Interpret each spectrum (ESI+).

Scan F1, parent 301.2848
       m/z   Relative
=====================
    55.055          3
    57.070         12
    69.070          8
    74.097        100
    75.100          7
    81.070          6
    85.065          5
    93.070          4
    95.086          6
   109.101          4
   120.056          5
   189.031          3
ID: Ion formula probably C17H37N2O2+. This scan alone may not settle the call. Estimated probability 0.76. Retention 6.2 min.
Assigned peaks: 57.070: C4H9+ | 69.070: C5H9+ | 74.097: C4H12N+ | 81.070: C6H9+ | 85.065: C5H9O+ | 93.070: C7H9+ | 95.086: C7H11+

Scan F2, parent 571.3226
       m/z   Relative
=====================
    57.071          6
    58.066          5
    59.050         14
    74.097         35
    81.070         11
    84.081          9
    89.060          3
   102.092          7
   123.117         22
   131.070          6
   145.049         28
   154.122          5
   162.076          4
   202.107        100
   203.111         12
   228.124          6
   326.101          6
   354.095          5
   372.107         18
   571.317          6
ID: Fragments with one fitting formula: 131.070 C6H11O3+, 123.117 C9H15+, 102.092 C5H12NO+, 84.081 C5H10N+, 81.070 C6H9+, 74.097 C4H12N+, 59.050 C3H7O+, 57.071 C4H9+. Retention 6.2 min.

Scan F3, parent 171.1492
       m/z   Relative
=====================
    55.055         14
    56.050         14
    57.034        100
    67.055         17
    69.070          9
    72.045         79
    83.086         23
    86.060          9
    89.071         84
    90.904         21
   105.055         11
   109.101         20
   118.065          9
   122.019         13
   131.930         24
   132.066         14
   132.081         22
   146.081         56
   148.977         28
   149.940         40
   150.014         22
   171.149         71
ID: Ion C9H19N2O+, likely [M+H]+ of C9H18N2O; structure open. Estimated probability 0.80. Retention 6.2 min.
Assigned peaks: 55.055: C4H7+ | 56.050: C3H6N+ | 57.034: C3H5O+ | 67.055: C5H7+ | 69.070: C5H9+ | 72.045: C3H6NO+ | 83.086: C6H11+ | 86.060: C4H8NO+ | 89.071: C3H9N2O+ | 109.101: C8H13+ | 171.149: C9H19N2O+ (precursor)

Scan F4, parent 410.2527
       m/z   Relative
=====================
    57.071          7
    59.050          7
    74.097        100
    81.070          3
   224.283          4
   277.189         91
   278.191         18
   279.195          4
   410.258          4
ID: Fragments with one fitting formula: 74.097 C4H12N+, 59.050 C3H7O+, 57.071 C4H9+. Candidate ion formulas, none certain: C22H36NO6+ (70% of fragment height). Retention 6.2 min.

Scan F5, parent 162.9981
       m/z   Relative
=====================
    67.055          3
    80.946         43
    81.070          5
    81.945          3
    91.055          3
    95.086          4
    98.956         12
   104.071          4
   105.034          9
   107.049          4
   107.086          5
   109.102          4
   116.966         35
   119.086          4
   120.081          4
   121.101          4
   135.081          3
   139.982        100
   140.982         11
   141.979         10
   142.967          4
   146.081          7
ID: Likely inorganic or metal-containing ion. Estimated probability 0.80. Retention 6.2 min.

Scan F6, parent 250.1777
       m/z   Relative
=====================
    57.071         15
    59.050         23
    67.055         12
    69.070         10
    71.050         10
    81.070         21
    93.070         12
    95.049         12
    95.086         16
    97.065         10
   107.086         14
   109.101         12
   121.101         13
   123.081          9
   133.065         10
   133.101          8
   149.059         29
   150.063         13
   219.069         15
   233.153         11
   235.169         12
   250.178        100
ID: Ion formula C13H25NNaO2+; adduct and structure open. Class: Fatty Acyls. Another ion of the same compound would help confirm this. Estimated probability 0.98. Retention 6.3 min.
Assigned peaks: 57.071: C4H9+ | 59.050: C3H7O+ | 67.055: C5H7+ | 69.070: C5H9+ | 71.050: C4H7O+ | 81.070: C6H9+ | 93.070: C7H9+ | 95.049: C6H7O+ | 95.086: C7H11+ | 97.065: C6H9O+ | 107.086: C8H11+ | 109.101: C8H13+ | 121.101: C9H13+ | 123.081: C8H11O+ | 133.101: C10H13+ | 250.178: C13H25NNaO2+ (precursor)

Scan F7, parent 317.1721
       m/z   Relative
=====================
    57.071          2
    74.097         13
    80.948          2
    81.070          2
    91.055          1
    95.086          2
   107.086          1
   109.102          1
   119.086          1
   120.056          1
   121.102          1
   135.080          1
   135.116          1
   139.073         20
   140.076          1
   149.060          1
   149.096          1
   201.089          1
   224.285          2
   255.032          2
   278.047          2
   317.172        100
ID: Ion formula probably C17H26NaO4+. Estimated probability 0.66. Retention 6.3 min.
Assigned peaks: 57.071: C4H9+ | 81.070: C6H9+ | 91.055: C7H7+ | 95.086: C7H11+ | 107.086: C8H11+ | 109.102: C8H13+ | 119.086: C9H11+ | 121.102: C9H13+ | 135.080: C9H11O+ | 135.116: C10H15+ | 139.073: C6H12NaO2+ | 149.060: C9H9O2+ | 149.096: C10H13O+ | 201.089: C11H14NaO2+ | 317.172: C17H26NaO4+ (precursor)

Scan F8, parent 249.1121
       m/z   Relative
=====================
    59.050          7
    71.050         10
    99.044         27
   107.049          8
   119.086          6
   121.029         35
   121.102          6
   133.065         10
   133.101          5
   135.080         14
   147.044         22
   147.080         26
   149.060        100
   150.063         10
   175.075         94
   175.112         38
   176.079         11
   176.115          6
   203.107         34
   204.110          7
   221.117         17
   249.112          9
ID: Ion C14H17O4+, likely [M+H]+ of C14H16O4; structure open. Estimated probability 0.75. Retention 6.3 min.
Assigned peaks: 59.050: C3H7O+ | 71.050: C4H7O+ | 99.044: C5H7O2+ | 107.049: C7H7O+ | 119.086: C9H11+ | 121.029: C7H5O2+ | 121.102: C9H13+ | 133.065: C9H9O+ | 133.101: C10H13+ | 135.080: C9H11O+ | 147.044: C9H7O2+ | 147.080: C10H11O+ | 149.060: C9H9O2+ | 175.075: C11H11O2+ | 175.112: C12H15O+ | 203.107: C13H15O2+ | 221.117: C13H17O3+ | 249.112: C14H17O4+ (precursor)

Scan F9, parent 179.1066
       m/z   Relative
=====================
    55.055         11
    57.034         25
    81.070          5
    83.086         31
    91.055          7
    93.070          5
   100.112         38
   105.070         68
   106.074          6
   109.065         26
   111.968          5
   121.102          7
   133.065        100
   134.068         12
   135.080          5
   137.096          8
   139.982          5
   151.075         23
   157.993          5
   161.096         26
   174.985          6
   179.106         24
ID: Ion C11H15O2+, likely [M+H]+ of C11H14O2; structure open. Estimated probability 0.77. Retention 6.3 min.
Assigned peaks: 55.055: C4H7+ | 57.034: C3H5O+ | 81.070: C6H9+ | 83.086: C6H11+ | 91.055: C7H7+ | 93.070: C7H9+ | 105.070: C8H9+ | 109.065: C7H9O+ | 121.102: C9H13+ | 133.065: C9H9O+ | 135.080: C9H11O+ | 137.096: C9H13O+ | 151.075: C9H11O2+ | 161.096: C11H13O+ | 179.106: C11H15O2+ (precursor)

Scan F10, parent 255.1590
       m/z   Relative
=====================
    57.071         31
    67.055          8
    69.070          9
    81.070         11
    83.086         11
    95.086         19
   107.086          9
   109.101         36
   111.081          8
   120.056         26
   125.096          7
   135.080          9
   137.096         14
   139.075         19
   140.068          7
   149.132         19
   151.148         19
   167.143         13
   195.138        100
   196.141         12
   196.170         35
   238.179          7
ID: Ion C14H23O4+, likely [M+H]+ of C14H22O4; structure open. Estimated probability 0.86. Retention 6.3 min.
Assigned peaks: 57.071: C4H9+ | 67.055: C5H7+ | 69.070: C5H9+ | 81.070: C6H9+ | 83.086: C6H11+ | 95.086: C7H11+ | 107.086: C8H11+ | 109.101: C8H13+ | 111.081: C7H11O+ | 125.096: C8H13O+ | 135.080: C9H11O+ | 137.096: C9H13O+ | 139.075: C8H11O2+ | 149.132: C11H17+ | 151.148: C11H19+ | 167.143: C11H19O+ | 195.138: C12H19O2+

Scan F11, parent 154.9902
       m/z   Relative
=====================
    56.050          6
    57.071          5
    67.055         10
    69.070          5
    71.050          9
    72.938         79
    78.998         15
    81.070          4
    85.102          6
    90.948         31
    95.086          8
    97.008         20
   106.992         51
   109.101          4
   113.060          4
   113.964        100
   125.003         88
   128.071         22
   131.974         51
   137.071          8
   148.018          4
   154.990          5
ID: Likely iron adduct ion: FeC4H7N2O+. Estimated probability 0.90. Retention 6.3 min.

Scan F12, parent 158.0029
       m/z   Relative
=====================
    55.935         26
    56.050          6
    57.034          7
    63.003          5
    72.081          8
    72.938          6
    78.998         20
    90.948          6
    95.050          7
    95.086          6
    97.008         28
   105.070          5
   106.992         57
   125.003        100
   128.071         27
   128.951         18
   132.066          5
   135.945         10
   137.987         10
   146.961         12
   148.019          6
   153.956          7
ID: No annotation. Retention 6.3 min.

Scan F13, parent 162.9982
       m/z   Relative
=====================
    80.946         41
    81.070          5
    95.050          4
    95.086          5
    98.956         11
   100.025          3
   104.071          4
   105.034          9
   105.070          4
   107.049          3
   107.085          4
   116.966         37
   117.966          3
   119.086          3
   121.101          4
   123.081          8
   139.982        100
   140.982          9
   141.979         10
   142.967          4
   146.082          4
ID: Likely inorganic or metal-containing ion. Estimated probability 0.80. Retention 6.3 min.

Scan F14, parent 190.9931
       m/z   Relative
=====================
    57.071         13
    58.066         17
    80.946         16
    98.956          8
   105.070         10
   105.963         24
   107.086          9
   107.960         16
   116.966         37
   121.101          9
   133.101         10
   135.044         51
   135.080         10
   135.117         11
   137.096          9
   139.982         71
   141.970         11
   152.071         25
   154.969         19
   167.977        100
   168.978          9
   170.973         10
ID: Likely inorganic or metal-containing ion. Estimated probability 0.80. Retention 6.4 min.

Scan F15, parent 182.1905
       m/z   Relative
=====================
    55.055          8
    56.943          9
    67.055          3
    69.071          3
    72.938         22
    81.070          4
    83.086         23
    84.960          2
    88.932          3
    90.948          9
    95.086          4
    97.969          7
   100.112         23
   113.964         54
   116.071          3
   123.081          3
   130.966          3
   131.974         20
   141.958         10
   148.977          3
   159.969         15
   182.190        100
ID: Ion formula probably C12H24N+. Retention 6.4 min.

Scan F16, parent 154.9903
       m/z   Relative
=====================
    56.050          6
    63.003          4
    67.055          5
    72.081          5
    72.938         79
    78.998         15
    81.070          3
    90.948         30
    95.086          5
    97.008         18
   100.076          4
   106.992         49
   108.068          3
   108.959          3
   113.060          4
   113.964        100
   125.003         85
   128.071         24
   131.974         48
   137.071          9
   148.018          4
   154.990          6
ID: Likely iron adduct ion: FeC4H7N2O+. Estimated probability 0.90. Retention 6.4 min.

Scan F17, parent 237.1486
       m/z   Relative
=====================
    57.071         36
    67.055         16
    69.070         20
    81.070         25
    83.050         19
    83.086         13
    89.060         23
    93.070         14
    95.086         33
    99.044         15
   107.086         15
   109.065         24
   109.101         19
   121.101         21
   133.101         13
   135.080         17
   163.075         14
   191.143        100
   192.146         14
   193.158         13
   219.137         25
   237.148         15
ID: Ion C14H21O3+, likely [M+H]+ of C14H20O3; structure open. Estimated probability 0.90. Retention 6.4 min.
Assigned peaks: 57.071: C4H9+ | 67.055: C5H7+ | 69.070: C5H9+ | 81.070: C6H9+ | 83.050: C5H7O+ | 83.086: C6H11+ | 93.070: C7H9+ | 95.086: C7H11+ | 99.044: C5H7O2+ | 107.086: C8H11+ | 109.065: C7H9O+ | 109.101: C8H13+ | 121.101: C9H13+ | 133.101: C10H13+ | 135.080: C9H11O+ | 163.075: C10H11O2+ | 191.143: C13H19O+ | 237.148: C14H21O3+ (precursor)

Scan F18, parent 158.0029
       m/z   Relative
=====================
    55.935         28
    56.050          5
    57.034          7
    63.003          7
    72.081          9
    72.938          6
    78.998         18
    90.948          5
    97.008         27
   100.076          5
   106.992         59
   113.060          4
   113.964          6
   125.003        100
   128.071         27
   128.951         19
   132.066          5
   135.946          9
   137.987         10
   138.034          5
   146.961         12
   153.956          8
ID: Unknown. Retention 6.4 min.

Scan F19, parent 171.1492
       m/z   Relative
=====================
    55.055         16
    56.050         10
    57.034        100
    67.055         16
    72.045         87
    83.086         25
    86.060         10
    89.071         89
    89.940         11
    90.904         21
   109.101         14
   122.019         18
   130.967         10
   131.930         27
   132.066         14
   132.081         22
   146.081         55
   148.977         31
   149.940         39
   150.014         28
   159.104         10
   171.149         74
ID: Ion C9H19N2O+, likely [M+H]+ of C9H18N2O; structure open. Estimated probability 0.80. Retention 6.4 min.
Assigned peaks: 55.055: C4H7+ | 56.050: C3H6N+ | 57.034: C3H5O+ | 67.055: C5H7+ | 72.045: C3H6NO+ | 83.086: C6H11+ | 86.060: C4H8NO+ | 89.071: C3H9N2O+ | 109.101: C8H13+ | 171.149: C9H19N2O+ (precursor)

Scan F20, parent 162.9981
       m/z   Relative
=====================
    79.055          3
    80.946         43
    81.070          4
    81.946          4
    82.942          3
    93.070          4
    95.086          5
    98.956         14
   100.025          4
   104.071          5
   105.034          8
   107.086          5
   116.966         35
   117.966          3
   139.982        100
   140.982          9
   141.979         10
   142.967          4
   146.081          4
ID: Likely inorganic or metal-containing ion. Estimated probability 0.80. Retention 6.4 min.

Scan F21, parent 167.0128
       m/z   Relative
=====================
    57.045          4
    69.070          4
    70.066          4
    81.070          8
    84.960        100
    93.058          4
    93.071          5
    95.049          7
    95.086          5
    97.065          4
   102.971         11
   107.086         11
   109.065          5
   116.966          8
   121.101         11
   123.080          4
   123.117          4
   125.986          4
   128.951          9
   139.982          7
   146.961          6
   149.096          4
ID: Likely calcium adduct ion: CaC5H7N2O2+. Estimated probability 0.54. Retention 6.5 min.

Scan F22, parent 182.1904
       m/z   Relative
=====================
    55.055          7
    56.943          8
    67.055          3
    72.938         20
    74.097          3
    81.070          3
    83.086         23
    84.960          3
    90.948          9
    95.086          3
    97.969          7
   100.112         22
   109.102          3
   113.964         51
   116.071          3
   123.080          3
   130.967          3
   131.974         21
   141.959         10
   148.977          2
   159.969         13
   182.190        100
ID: Ion formula C12H24N+; adduct and structure open. Retention 6.5 min.

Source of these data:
Source given for the study: environmental samples
Mass spectrometer: Q Exactive HF
Preparation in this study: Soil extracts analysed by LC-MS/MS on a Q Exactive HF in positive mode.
Method: positive mode LC-MS/MS, Q Exactive HF
Setting: forest
Material: forest soil
Dataset: Tuebingen Forest Soil Meta-Metabolome
Repository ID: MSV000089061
